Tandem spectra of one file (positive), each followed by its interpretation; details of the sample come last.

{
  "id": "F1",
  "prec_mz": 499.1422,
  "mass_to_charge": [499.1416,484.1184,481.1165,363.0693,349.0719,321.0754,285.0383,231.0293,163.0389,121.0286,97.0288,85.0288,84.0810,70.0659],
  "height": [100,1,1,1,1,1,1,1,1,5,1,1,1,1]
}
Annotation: Fragments with one fitting formula: 97.0288 C5H5O2+, 85.0288 C4H5O2+, 84.0810 C5H10N+. CE 27.5.

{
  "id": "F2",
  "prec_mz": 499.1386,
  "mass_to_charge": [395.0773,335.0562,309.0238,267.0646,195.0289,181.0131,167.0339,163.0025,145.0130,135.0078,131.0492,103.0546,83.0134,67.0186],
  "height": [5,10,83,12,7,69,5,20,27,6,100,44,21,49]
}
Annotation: Fragments with one fitting formula: 103.0546 C8H7+, 83.0134 C4H3O2+. CE 27.5.

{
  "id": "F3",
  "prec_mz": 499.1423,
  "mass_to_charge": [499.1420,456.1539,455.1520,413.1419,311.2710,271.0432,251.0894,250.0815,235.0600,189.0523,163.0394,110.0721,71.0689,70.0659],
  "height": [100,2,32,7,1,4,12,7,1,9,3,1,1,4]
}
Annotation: Losses from the precursor: CO2 to 455.1520, C3H2O3 to 413.1419. CE 27.5.

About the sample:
Study organism: Scutellaria barbata
Mass spectrometer: Q Exactive
Project: Reference metabolome of Scutellaria barbata, several tissues, redundant spectra removed
